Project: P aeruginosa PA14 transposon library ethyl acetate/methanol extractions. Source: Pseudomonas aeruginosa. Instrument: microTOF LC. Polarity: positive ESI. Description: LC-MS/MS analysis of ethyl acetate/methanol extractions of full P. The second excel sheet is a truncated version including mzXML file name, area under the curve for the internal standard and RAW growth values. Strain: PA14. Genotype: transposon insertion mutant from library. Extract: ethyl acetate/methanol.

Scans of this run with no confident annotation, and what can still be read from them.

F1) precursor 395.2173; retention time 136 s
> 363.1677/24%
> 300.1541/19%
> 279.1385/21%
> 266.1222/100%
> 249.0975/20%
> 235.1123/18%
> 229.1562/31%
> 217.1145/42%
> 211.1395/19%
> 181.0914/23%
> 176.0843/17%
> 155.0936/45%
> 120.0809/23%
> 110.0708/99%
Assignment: Formula: undetermined. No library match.

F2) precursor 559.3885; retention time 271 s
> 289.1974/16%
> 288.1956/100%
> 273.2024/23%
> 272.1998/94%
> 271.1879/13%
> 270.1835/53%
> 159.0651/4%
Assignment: Tentative formulas, best first: C30H55O9+ (score 0.18, explains 92%). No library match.

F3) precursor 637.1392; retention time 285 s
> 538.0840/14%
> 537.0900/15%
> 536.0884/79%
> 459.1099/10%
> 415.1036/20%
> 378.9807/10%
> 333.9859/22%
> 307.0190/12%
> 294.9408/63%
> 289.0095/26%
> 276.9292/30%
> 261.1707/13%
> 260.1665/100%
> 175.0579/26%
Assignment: Tentative formulas, best first: C21H34O20P+ (score 0.09, explains 94%). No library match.

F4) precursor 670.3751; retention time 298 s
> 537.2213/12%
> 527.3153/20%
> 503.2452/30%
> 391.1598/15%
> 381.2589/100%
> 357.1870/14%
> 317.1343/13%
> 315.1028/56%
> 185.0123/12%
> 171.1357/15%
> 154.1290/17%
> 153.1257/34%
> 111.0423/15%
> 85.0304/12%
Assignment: Tentative formulas, best first: C41H52NO7+ (score 0.08, explains 87%). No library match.

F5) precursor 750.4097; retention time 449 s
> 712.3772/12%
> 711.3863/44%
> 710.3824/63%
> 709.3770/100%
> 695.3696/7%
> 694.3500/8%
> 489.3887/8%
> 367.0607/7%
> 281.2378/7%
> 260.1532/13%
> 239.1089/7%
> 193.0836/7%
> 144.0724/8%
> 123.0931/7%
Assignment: Fragments with one fitting formula: 123.0931 C7H11N2+. Formula: undetermined. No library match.

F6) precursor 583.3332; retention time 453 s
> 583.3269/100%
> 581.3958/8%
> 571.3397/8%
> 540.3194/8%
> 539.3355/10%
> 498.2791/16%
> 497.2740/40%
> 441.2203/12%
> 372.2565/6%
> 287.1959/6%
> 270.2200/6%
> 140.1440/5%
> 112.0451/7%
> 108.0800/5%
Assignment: Neutral losses: HNCO to 540.3194, CO2 to 539.3355. Fragments with one fitting formula: 140.1440 C9H18N+. Formula: undetermined. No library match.

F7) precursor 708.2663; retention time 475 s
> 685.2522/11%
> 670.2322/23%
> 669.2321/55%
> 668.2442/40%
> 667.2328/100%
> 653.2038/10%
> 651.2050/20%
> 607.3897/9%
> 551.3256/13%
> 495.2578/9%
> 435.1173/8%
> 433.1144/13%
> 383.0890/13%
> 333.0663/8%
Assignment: Tentative formulas, best first: C37H42NO13+ (score 0.11, explains 80%). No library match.
